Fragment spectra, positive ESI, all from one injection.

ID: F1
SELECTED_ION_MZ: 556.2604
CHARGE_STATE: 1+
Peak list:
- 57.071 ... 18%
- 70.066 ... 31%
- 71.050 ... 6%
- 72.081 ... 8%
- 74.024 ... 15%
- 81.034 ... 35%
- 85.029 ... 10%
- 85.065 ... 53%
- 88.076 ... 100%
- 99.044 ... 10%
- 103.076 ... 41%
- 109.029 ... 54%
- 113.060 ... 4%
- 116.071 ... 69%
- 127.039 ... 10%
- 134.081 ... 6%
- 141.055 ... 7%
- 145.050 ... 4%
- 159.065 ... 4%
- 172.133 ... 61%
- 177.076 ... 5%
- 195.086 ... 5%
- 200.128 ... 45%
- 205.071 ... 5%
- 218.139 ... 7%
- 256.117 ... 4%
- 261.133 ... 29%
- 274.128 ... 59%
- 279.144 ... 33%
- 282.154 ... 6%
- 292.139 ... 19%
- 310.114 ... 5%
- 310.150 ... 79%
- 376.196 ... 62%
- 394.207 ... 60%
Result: Tentative composition C23H42NO14+. (p = 0.78). RT = 4.7 min.
Peak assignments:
  394.207: C17H32NO9+ (loss of C6H10O5)
  376.196: C17H30NO8+ (loss of C6H12O6)
  310.150: C12H24NO8+
  310.114: C11H20NO9+
  292.139: C12H22NO7+
  282.154: C11H24NO7+
  279.144: C12H23O7+
  274.128: C12H20NO6+
  261.133: C12H21O6+
  256.117: C12H18NO5+
  218.139: C10H20NO4+
  205.071: C8H13O6+
  200.128: C10H18NO3+
  195.086: C7H15O6+
  177.076: C7H13O5+
  172.133: C9H18NO2+
  159.065: C7H11O4+
  145.050: C6H9O4+
  141.055: C7H9O3+
  127.039: C6H7O3+
  113.060: C6H9O2+
  109.029: C6H5O2+
  103.076: C5H11O2+
  99.044: C5H7O2+
  85.065: C5H9O+
  85.029: C4H5O2+
  81.034: C5H5O+
  71.050: C4H7O+
  57.071: C4H9+

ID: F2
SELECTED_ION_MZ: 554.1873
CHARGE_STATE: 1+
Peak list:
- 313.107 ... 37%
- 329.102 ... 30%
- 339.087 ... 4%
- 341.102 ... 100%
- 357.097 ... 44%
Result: Tentative composition C25H32NO13+. (p = 0.68). RT = 5.0 min.
Peak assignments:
  357.097: C19H17O7+ (loss of C6H15NO6)
  341.102: C19H17O6+
  329.102: C18H17O6+
  313.107: C18H17O5+

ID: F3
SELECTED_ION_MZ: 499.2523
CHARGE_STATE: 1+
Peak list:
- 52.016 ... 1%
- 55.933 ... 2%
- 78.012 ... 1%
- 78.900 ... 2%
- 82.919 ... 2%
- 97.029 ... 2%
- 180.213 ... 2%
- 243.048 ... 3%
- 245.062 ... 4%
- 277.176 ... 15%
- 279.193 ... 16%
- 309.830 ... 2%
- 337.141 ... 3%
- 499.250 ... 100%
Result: Tentative composition C23H40NaO10+. May be an in-source fragment. (p = 0.63). RT = 5.1 min.
Peak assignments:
  499.250: C23H40NaO10+ precursor
  279.193: C15H28NaO3+
  245.062: C8H14NaO7+
  243.048: C8H12NaO7+
  97.029: C5H5O2+

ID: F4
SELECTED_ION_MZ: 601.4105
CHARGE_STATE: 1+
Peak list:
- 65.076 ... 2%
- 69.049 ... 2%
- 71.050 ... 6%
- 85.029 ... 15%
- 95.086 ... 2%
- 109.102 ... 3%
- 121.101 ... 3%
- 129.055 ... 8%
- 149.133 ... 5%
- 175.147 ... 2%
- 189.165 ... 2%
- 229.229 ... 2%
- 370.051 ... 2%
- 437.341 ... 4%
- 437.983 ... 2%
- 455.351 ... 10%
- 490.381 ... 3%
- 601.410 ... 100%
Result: Tentative composition C36H57O7+. (p = 0.80). RT = 5.2 min.
Peak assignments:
  601.410: C36H57O7+ precursor
  490.381: C34H50O2+•
  455.351: C30H47O3+ (loss of C6H10O4)
  437.341: C30H45O2+ (loss of C6H12O5)
  189.165: C14H21+
  149.133: C11H17+
  129.055: C6H9O3+
  121.101: C9H13+
  109.102: C8H13+
  95.086: C7H11+
  85.029: C4H5O2+
  71.050: C4H7O+

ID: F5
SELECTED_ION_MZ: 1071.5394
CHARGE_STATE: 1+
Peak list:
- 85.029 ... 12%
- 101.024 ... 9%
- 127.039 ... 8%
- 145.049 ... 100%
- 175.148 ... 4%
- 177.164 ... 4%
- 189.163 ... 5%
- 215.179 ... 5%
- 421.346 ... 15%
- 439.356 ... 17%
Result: Tentative composition C53H83O22+. (p = 0.73). RT = 5.2 min.
Peak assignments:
  439.356: C30H47O2+
  421.346: C30H45O+
  215.179: C16H23+
  189.163: C14H21+
  177.164: C13H21+
  175.148: C13H19+
  145.049: C6H9O4+
  127.039: C6H7O3+
  101.024: C4H5O3+
  85.029: C4H5O2+

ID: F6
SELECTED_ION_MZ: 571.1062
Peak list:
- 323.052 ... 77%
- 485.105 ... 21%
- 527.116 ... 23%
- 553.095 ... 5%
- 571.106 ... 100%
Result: [M+Na]+ of C25H24O14; a weak lead is COc1c(OC2OC(COC(=O)CC(=O)O)C(O)C(O)C2O)cc2oc(-c3ccc(O)cc3)cc(=O)c2c1O or something close to it. (p = 0.50). RT = 5.3 min.
Peak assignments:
  571.106: C25H24NaO14+ precursor
  553.095: C25H22NaO13+ (loss of H2O)
  527.116: C24H24NaO12+ (loss of CO2)
  485.105: C22H22NaO11+ (loss of C3H2O3)
  323.052: C16H12NaO6+

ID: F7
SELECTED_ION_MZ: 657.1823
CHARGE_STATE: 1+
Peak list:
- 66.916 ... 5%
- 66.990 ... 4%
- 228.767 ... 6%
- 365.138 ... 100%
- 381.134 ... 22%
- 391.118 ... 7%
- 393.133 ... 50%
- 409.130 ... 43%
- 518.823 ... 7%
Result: Tentative composition C32H33O15+. (p = 0.68). RT = 6.0 min.
Peak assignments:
  409.130: C23H21O7+
  393.133: C23H21O6+
  391.118: C23H19O6+
  381.134: C22H21O6+
  365.138: C22H21O5+

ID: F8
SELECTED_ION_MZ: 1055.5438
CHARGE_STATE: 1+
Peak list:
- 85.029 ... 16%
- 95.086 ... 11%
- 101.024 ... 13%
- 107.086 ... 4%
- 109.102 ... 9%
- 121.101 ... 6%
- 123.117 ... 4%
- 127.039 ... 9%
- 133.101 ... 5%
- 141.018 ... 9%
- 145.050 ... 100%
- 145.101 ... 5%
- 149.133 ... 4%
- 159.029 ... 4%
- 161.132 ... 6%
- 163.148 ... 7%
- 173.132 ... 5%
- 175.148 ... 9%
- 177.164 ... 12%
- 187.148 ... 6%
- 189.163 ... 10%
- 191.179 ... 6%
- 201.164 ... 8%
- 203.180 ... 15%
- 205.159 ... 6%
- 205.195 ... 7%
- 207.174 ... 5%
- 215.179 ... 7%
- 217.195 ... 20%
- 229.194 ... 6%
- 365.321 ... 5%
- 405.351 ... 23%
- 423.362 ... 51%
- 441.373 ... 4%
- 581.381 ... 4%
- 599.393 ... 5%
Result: C51H84NaO21+; most likely C51H84O21 as [M+Na]+. No structure assigned. Another ion of the same compound would help confirm this. (p = 0.82). RT = 6.2 min.
Peak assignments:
  365.321: C27H41+
  217.195: C16H25+
  215.179: C16H23+
  207.174: C14H23O+
  205.195: C15H25+
  205.159: C14H21O+
  203.180: C15H23+
  201.164: C15H21+
  191.179: C14H23+
  189.163: C14H21+
  187.148: C14H19+
  177.164: C13H21+
  175.148: C13H19+
  173.132: C13H17+
  163.148: C12H19+
  161.132: C12H17+
  159.029: C6H7O5+
  149.133: C11H17+
  145.101: C11H13+
  145.050: C6H9O4+
  141.018: C6H5O4+
  133.101: C10H13+
  127.039: C6H7O3+
  123.117: C9H15+
  121.101: C9H13+
  109.102: C8H13+
  107.086: C8H11+
  101.024: C4H5O3+
  95.086: C7H11+
  85.029: C4H5O2+

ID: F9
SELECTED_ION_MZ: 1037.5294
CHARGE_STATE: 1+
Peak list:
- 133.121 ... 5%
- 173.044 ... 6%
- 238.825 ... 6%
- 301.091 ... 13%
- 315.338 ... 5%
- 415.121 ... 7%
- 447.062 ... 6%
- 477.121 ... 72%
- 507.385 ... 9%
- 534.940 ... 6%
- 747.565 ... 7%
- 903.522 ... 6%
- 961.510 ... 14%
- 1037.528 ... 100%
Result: Tentative composition C51H82NaO20+. (p = 0.72). RT = 6.6 min.
Peak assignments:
  1037.528: C51H82NaO20+ precursor
  961.510: C49H78NaO17+ (loss of C2H4O3)
  507.385: C34H51O3+
  477.121: C17H26NaO14+
  415.121: C16H24NaO11+
Structure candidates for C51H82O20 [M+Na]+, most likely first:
  CC1OC(OC2C(OC3CCC4(C)C(CCC5(C)C4CC=C4C6CC(C)(C)CCC6(C(=O)O)CCC45C)C3(C)CO)OCC(O)C2O)C(O)C(OC2OCC(OC3OCC(O)C(O)C3O)C(O)C2O)C1O: 0.05
  CC1OC(OC2C(OC3CCC4(C)C(CCC5(C)C4CC=C4C6CC(C)(C)CCC6(C(=O)O)CCC45C)C3(C)CO)OCC(O)C2OC2OCC(O)C(OC3OCC(O)C(O)C3O)C2O)C(O)C(O)C1O: 0.03
  CC1OC(OC2C(OC3CCC4(C)C(CCC5(C)C4CC=C4C6CC(C)(C)CCC6(C(=O)O)CCC45C)C3(C)CO)OCC(O)C2O)C(O)C(OC2OC(CO)C(OC3OCC(O)C(O)C3O)C2O)C1O (in silico): 0.03
  not listed: 0.89

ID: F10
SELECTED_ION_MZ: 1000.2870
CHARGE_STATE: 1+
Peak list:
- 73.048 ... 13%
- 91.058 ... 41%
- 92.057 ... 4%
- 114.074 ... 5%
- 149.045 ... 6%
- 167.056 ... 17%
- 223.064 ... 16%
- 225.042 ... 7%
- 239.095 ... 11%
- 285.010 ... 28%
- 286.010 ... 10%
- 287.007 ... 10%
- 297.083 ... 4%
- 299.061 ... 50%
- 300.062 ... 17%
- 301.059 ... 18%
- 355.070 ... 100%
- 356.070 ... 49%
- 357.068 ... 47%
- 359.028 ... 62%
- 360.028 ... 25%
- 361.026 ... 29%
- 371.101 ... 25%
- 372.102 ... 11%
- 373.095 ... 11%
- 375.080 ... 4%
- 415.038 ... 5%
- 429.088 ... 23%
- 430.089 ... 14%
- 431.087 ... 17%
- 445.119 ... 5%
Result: Likely siloxane background ion. (p = 0.95). RT = 8.2 min

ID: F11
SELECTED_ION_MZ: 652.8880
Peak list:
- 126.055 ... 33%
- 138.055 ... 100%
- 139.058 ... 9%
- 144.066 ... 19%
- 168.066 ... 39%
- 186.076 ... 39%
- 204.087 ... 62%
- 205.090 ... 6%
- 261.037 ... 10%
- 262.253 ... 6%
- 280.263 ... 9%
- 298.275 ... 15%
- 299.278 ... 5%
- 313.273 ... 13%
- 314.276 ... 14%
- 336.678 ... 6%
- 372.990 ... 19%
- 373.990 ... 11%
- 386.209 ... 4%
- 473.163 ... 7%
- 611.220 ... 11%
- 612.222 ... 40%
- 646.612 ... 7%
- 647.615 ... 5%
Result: Fragments with one fitting formula: 144.066 C6H10NO3+, 126.055 C6H8NO2+. RT = 8.5 min

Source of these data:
Organism: Parryella filifolia
Mass spectrometer: Orbitrap Fusion
Setting: botanical garden, adult live plants
Dataset: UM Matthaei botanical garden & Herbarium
Tags: Plant peptides
MassIVE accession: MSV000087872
